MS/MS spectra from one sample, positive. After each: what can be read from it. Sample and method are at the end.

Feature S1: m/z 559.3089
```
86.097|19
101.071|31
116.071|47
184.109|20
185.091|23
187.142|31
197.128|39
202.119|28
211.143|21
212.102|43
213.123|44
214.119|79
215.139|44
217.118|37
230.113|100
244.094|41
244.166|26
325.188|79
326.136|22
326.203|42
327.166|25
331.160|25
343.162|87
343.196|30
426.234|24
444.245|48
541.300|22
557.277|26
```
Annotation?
Best ion formula, uncertain: C24H43N6O9+. This ion alone may not settle the call. Confidence 0.69. RT = 1.2 min.
Peak formulas, by exact mass: 541.300 = C24H41N6O8+ (loss of H2O) | 444.245 = C19H34N5O7+ (loss of C5H9NO2) | 426.234 = C19H32N5O6+ (loss of C5H11NO3) | 343.162 = C14H23N4O6+ | 331.160 = C13H23N4O6+ | 326.203 = C11H28N5O6+ | 326.136 = C16H22O7+• | 325.188 = C15H25N4O4+ | 230.113 = C9H16N3O4+ | 217.118 = C9H17N2O4+ | 215.139 = C10H19N2O3+ | 214.119 = C9H16N3O3+ | 213.123 = C10H17N2O3+ | 212.102 = C9H14N3O3+ | 211.143 = C9H17N5O+• | 202.119 = C8H16N3O3+ | 197.128 = C10H17N2O2+ | 185.091 = C6H11N5O2+• | 184.109 = C8H14N3O2+ | 116.071 = C5H10NO2+ | 101.071 = C4H9N2O+ | 86.097 = C5H12N+

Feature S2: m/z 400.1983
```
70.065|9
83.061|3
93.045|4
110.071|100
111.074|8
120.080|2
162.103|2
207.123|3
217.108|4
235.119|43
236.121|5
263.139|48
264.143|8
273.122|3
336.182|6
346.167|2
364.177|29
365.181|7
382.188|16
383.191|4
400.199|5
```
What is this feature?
Likely NC(Cc1cnc[nH]1)C(=O)N1CCCC1C(=O)NC(Cc1ccccc1)C(=O)O or a close isomer (C20H25N5O4, [M+H]+). Confidence 0.77. RT = 1.0 min.
Peak formulas, by exact mass: 400.199 = C20H26N5O4+ precursor | 382.188 = C20H24N5O3+ (loss of H2O) | 364.177 = C20H22N5O2+ (loss of 2 H2O) | 336.182 = C19H22N5O+ (loss of CH2O2 + H2O) | 263.139 = C14H19N2O3+ (loss of C6H7N3O) | 235.119 = C11H15N4O2+ (loss of C9H11NO2) | 217.108 = C11H13N4O+ (loss of C9H13NO3) | 110.071 = C5H8N3+ | 93.045 = C5H5N2+ | 70.065 = C4H8N+
Candidates for C20H25N5O4 [M+H]+, with the chance of each: NC(Cc1cnc[nH]1)C(=O)N1CCCC1C(=O)NC(Cc1ccccc1)C(=O)O (0.77) | something else (0.23)

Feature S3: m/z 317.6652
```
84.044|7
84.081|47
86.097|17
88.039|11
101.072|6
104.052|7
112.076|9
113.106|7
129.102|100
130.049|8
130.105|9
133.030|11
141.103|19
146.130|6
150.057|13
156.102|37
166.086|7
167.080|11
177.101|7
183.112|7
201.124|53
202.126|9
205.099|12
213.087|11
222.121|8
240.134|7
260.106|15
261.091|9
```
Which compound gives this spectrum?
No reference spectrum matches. No confident formula. Fragments with one fitting formula: 112.076 C6H10NO+, 101.072 C4H9N2O+, 88.039 C3H6NO2+, 84.081 C5H10N+, 84.044 C4H6NO+. RT = 1.3 min

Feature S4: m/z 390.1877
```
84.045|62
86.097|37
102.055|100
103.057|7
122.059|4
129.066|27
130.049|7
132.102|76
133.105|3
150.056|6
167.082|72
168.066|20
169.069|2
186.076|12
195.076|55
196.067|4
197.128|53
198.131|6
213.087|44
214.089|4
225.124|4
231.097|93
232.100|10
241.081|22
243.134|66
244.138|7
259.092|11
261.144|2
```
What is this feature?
[M+H]+ of C16H27N3O8; a weak lead is Glu-Glu-Ile, CCC(C)C(NC(=O)C(CCC(=O)O)NC(=O)C(N)CCC(=O)O)C(=O)O or something close to it. Confidence 0.52. RT = 1.2 min.
Peak formulas, by exact mass: 259.092 = C10H15N2O6+ (loss of C6H13NO2) | 243.134 = C11H19N2O4+ (loss of C5H9NO4) | 241.081 = C10H13N2O5+ (loss of C6H15NO3) | 231.097 = C9H15N2O5+ (loss of C7H13NO3) | 213.087 = C9H13N2O4+ (loss of C7H15NO4) | 197.128 = C10H17N2O2+ (loss of C6H11NO6) | 195.076 = C9H11N2O3+ (loss of C7H17NO5) | 186.076 = C8H12NO4+ | 167.082 = C8H11N2O2+ | 132.102 = C6H14NO2+ | 130.049 = C5H8NO3+ | 129.066 = C5H9N2O2+ | 102.055 = C4H8NO2+ | 86.097 = C5H12N+ | 84.045 = C4H6NO+
Candidates for C16H27N3O8 [M+H]+, with the chance of each: Glu-Glu-Leu, CC(C)CC(NC(=O)C(CCC(=O)O)NC(=O)C(N)CCC(=O)O)C(=O)O (0.30) | Glu-Glu-Ile, CCC(C)C(NC(=O)C(CCC(=O)O)NC(=O)C(N)CCC(=O)O)C(=O)O (0.08) | something else (0.62)

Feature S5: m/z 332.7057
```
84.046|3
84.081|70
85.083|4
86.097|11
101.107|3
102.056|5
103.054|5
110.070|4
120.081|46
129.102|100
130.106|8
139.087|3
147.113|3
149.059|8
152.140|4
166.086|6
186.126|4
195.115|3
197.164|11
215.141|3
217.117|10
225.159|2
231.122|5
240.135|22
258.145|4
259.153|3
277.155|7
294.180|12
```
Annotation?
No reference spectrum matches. No confident formula. Fragments with one fitting formula: 129.102 C6H13N2O+, 120.081 C8H10N+, 86.097 C5H12N+, 84.081 C5H10N+. RT = 1.1 min

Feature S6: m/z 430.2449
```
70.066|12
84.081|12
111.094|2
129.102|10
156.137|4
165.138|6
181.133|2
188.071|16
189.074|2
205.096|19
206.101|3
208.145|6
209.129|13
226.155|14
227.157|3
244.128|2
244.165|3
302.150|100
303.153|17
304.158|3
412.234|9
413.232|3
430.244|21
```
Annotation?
Likely NCCCCC(N)C(=O)N1CCCC1C(=O)NC(Cc1c[nH]c2ccccc12)C(=O)O or a close isomer (C22H31N5O4, [M+H]+). Confidence 0.72. RT = 1.3 min.
Peak formulas, by exact mass: 430.244 = C22H32N5O4+ precursor | 412.234 = C22H30N5O3+ (loss of H2O) | 302.150 = C16H20N3O3+ (loss of C6H12N2O) | 226.155 = C11H20N3O2+ | 209.129 = C11H17N2O2+ | 205.096 = C11H13N2O2+ | 188.071 = C11H10NO2+ | 165.138 = C10H17N2+ | 129.102 = C6H13N2O+ | 84.081 = C5H10N+ | 70.066 = C4H8N+
Candidates for C22H31N5O4 [M+H]+, with the chance of each: NCCCCC(N)C(=O)N1CCCC1C(=O)NC(Cc1c[nH]c2ccccc12)C(=O)O (0.72) | something else (0.28)

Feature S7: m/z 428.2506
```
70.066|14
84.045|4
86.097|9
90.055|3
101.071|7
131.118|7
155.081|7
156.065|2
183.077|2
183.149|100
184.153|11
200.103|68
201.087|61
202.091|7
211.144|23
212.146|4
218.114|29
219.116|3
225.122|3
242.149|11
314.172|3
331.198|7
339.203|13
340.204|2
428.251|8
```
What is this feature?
[M+H]+ of C19H33N5O6; a weak lead is CC(C)CC(NC(=O)C1CCCN1)C(=O)NC(CCC(N)=O)C(=O)NC(C)C(=O)O or something close to it. Likely class: Polypeptides. Confidence 0.53. RT = 0.9 min.
Peak formulas, by exact mass: 428.251 = C19H34N5O6+ precursor | 339.203 = C16H27N4O4+ (loss of C3H7NO2) | 331.198 = C14H27N4O5+ (loss of C5H7NO) | 242.149 = C11H20N3O3+ (loss of C8H14N2O3) | 218.114 = C8H16N3O4+ | 211.144 = C11H19N2O2+ | 201.087 = C8H13N2O4+ | 200.103 = C8H14N3O3+ | 183.149 = C10H19N2O+ | 155.081 = C7H11N2O2+ | 131.118 = C6H15N2O+ | 101.071 = C4H9N2O+ | 86.097 = C5H12N+ | 70.066 = C4H8N+
Candidates for C19H33N5O6 [M+H]+, with the chance of each: CC(C)CC(NC(=O)C1CCCN1)C(=O)NC(CCC(N)=O)C(=O)NC(C)C(=O)O (0.32) | CCC(C)C(NC(=O)C1CCCN1)C(=O)NC(CCC(N)=O)C(=O)NC(C)C(=O)O (0.25) | something else (0.43)

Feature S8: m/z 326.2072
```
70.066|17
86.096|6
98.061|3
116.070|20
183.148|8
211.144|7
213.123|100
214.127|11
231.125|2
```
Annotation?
[M+H]+ of C16H27N3O4; a weak lead is Ile-Pro-Pro, CCC(C)C(N)C(=O)N1CCCC1C(=O)N1CCCC1C(=O)O or something close to it. Likely class: Polypeptides. Confidence 0.52. RT = 1.2 min.
Peak formulas, by exact mass: 213.123 = C10H17N2O3+ (loss of C6H11NO) | 211.144 = C11H19N2O2+ (loss of C5H9NO2) | 116.070 = C5H10NO2+ | 86.096 = C5H12N+ | 70.066 = C4H8N+
Candidates for C16H27N3O4 [M+H]+, with the chance of each: Ile-Pro-Pro, CCC(C)C(N)C(=O)N1CCCC1C(=O)N1CCCC1C(=O)O (0.34) | Leu-Pro-Pro, CC(C)CC(N)C(=O)N1CCCC1C(=O)N1CCCC1C(=O)O (0.30) | something else (0.36)

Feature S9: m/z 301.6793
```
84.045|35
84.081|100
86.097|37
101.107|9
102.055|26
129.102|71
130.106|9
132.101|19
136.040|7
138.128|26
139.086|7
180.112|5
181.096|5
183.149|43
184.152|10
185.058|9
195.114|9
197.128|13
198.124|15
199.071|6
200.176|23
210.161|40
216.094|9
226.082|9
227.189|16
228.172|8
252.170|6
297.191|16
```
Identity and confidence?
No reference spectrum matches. No confident formula. Fragments with one fitting formula: 101.107 C5H13N2+, 86.097 C5H12N+, 84.081 C5H10N+, 84.045 C4H6NO+. RT = 1.2 min

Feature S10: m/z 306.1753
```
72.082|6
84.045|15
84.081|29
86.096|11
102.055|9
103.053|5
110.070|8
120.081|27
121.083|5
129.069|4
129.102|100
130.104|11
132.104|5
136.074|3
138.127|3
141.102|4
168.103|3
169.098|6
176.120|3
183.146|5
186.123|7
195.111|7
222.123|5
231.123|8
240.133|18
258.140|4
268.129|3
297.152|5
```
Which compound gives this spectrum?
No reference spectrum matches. No confident formula. Fragments with one fitting formula: 102.055 C4H8NO2+, 86.096 C5H12N+, 84.081 C5H10N+, 84.045 C4H6NO+. RT = 1.0 min

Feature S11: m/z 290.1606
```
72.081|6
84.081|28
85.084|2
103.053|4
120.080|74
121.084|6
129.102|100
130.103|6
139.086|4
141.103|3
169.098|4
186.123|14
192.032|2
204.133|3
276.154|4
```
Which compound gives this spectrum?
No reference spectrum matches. No confident formula. Fragments with one fitting formula: 129.102 C6H13N2O+, 84.081 C5H10N+, 72.081 C4H10N+. RT = 1.0 min

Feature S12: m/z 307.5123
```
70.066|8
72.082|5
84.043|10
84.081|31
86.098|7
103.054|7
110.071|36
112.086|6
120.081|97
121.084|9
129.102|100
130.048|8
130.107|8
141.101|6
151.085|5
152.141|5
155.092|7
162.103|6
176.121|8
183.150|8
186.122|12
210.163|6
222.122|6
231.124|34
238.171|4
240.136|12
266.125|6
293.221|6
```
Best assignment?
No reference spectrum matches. No confident formula. Fragments with one fitting formula: 103.054 C8H7+, 84.081 C5H10N+, 70.066 C4H8N+. RT = 1.1 min

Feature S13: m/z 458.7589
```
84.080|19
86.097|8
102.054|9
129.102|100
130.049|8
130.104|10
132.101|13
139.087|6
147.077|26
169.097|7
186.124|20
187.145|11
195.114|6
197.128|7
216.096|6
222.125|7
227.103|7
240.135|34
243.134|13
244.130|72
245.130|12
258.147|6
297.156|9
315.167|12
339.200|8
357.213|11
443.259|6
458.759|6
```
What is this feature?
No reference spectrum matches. No confident formula. Fragments with one fitting formula: 169.097 C8H13N2O2+, 139.087 C7H11N2O+, 130.049 C5H8NO3+, 129.102 C6H13N2O+, 84.080 C5H10N+. RT = 1.0 min

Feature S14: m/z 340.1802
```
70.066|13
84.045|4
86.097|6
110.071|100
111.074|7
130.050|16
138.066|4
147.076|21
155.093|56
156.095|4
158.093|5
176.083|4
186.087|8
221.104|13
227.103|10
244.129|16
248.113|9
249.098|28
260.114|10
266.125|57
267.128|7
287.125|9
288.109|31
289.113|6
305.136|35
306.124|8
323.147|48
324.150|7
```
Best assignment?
Likely metal adduct ion. Confidence 0.62. RT = 1.0 min

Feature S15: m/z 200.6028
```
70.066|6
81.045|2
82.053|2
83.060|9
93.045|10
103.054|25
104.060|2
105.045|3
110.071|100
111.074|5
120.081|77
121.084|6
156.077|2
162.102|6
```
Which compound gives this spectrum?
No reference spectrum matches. No confident formula. RT = 1.1 min

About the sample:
Source given for the study: food metagenome
MS platform: maXis
Material: food
Extract: ethanol-water
Method: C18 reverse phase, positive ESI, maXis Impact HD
Title: GFOP - Food - Plate1-26;28
